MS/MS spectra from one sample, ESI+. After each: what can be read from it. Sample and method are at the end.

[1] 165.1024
moz=165.102 | i=999 | id=precursor
moz=142.967 | i=398
moz=136.076 | i=249 | id=C8H10NO+
moz=123.080 | i=42 | id=C8H11O+
moz=123.044 | i=54
moz=120.081 | i=212 | id=C8H10N+
moz=119.086 | i=39
moz=116.967 | i=33
moz=98.106 | i=30
moz=94.095 | i=32
moz=80.050 | i=35 | id=C5H6N+
moz=55.995 | i=29
Annotation: Ion formula probably C9H13N2O+. (p = 0.87). It comes off at 170 s.
Possible structures for C9H12N2O [M+H]+ (probability): NC(=O)C(N)Cc1ccccc1 (38%); Kynuramine, NCCC(=O)c1ccccc1N (5%); something else (57%)

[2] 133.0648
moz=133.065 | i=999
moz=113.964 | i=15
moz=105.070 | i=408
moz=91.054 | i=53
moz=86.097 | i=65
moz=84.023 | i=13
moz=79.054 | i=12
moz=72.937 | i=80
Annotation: Neutral losses: CO to 105.070, C2H2O to 91.054. By mass alone: 105.070 C8H9+, 91.054 C7H7+, 86.097 C5H12N+. Often a marker: 86.097 (leucine or isoleucine immonium); isomers are possible. It comes off at 195 s.

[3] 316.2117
moz=316.212 | i=540 | id=precursor
moz=200.769 | i=55
moz=196.109 | i=51
moz=130.086 | i=999 | id=C6H12NO2+
moz=120.142 | i=50
moz=112.076 | i=363 | id=C6H10NO+
moz=101.059 | i=66 | id=C5H9O2+
moz=84.081 | i=265 | id=C5H10N+
moz=69.988 | i=45
Annotation: C16H30NO5+; most likely C16H29NO5 as [M+H]+. No structure assigned. (p = 0.72). It comes off at 170 s.

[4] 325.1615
moz=325.163 | i=248 | id=precursor
moz=308.094 | i=66
moz=307.151 | i=240 | id=C15H24NaO5+
moz=263.185 | i=61
moz=263.161 | i=999 | id=C14H24NaO3+
moz=104.122 | i=40
moz=103.935 | i=44
moz=96.046 | i=43
moz=95.886 | i=39
moz=64.070 | i=38
Annotation: Composition C15H26NaO6+; not identified further. This scan alone may not settle the call. (p = 0.93). It comes off at 175 s.

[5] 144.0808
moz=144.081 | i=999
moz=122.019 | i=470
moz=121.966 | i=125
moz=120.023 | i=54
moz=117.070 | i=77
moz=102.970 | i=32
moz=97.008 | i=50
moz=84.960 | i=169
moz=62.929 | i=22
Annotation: Ion formula probably C10H10N+. May be an in-source fragment. It comes off at 194 s.

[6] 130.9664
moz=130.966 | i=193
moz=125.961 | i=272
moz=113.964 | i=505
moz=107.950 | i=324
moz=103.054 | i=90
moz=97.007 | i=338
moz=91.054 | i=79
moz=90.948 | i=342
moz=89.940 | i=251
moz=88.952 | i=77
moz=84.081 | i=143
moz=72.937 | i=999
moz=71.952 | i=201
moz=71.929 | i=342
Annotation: Reads as inorganic or metal-containing ion. (p = 0.80). It comes off at 192 s.

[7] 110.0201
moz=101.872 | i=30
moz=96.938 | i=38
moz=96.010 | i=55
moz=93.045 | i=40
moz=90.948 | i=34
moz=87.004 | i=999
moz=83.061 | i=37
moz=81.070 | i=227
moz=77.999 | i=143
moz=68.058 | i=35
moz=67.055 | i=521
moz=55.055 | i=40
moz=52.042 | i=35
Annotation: Probably not a sample metabolite as such: magnesium adduct ion, MgC2H4N3O+. This scan alone may not settle the call. (p = 0.90). It comes off at 190 s.

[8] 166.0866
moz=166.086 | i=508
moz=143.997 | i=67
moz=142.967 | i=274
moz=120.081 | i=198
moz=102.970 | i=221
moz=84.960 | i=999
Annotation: Composition C9H12NO2+; not identified further. Some main peaks are unassigned, so the spectrum may be mixed. It comes off at 169 s.

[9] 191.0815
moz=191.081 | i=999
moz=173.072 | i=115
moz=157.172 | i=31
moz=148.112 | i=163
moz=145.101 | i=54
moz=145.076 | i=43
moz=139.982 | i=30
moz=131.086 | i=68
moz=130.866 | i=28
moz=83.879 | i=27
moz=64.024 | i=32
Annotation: Ion formula probably C10H11N2O2+. It comes off at 172 s.

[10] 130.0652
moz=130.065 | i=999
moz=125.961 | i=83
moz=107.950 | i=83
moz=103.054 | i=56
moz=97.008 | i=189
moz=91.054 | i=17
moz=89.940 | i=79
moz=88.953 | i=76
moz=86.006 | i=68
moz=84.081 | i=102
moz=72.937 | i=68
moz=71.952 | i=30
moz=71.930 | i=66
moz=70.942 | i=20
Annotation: Ion formula probably C9H8N+. This scan alone may not settle the call. It comes off at 189 s.

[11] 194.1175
moz=194.117 | i=999 | id=precursor
moz=135.044 | i=655 | id=C8H7O2+
moz=130.988 | i=22
moz=112.978 | i=25
moz=111.969 | i=29
moz=71.952 | i=70
moz=58.066 | i=185 | id=C3H8N+
Annotation: [M]+ of C11H16NO2; best candidate, uncertain: (4-carboxyphenyl)methyl-trimethylazanium, C[N+](C)(C)Cc1ccc(C(=O)O)cc1. (p = 0.57). It comes off at 195 s.
Possible structures for C11H16NO2 [M]+ (probability): (4-carboxyphenyl)methyl-trimethylazanium, C[N+](C)(C)Cc1ccc(C(=O)O)cc1 (57%); (3-carboxyphenyl)methyl-trimethylazanium, C[N+](C)(C)Cc1cccc(C(=O)O)c1 (6%); something else (37%)

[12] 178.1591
moz=178.159 | i=999 | id=precursor
moz=155.974 | i=31
moz=146.032 | i=35
moz=122.105 | i=31
moz=121.101 | i=143 | id=C9H13+
moz=119.086 | i=34 | id=C9H11+
moz=119.049 | i=182
moz=107.085 | i=58 | id=C8H11+
moz=95.085 | i=43 | id=C7H11+
moz=91.054 | i=58 | id=C7H7+
moz=88.022 | i=29
moz=69.070 | i=21 | id=C5H9+
moz=59.972 | i=19
moz=58.066 | i=48 | id=C3H8N+
Annotation: Ion formula probably C12H20N+. (p = 0.89). It comes off at 171 s.

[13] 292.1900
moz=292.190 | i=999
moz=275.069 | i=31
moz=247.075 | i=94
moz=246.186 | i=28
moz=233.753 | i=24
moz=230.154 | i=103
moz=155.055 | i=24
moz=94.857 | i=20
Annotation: Composition C17H26NO3+; not identified further. This scan alone may not settle the call. It comes off at 193 s.

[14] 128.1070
moz=128.107 | i=999 | id=precursor
moz=121.067 | i=38
moz=88.968 | i=154
moz=82.065 | i=185 | id=C5H8N+
moz=70.065 | i=354 | id=C4H8N+
moz=69.070 | i=90 | id=C5H9+
moz=55.935 | i=386
moz=55.055 | i=62 | id=C4H7+
Annotation: Ion formula probably C7H14NO+. (p = 0.78). It comes off at 171 s.

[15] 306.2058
moz=306.206 | i=999 | id=precursor
moz=206.153 | i=246 | id=C13H20NO+
moz=164.070 | i=248 | id=C9H10NO2+
moz=108.063 | i=61
moz=101.060 | i=68 | id=C5H9O2+
moz=61.997 | i=52
Annotation: C18H28NO3+; most likely C18H27NO3 as [M+H]+. No structure assigned. (p = 0.81). It comes off at 181 s.

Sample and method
Organism: Rattus norvegicus
Acquired on: Q Exactive
Preparation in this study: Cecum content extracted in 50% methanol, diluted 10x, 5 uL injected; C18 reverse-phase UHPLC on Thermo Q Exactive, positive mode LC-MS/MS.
Extract: 50% MeOH
Material: cecum
Setting: site MI
Method: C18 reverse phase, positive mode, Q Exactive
Data set: CMI - SEED - Cecum Metabolomics
Keywords: rat, cecum, SEED, CMI
MassIVE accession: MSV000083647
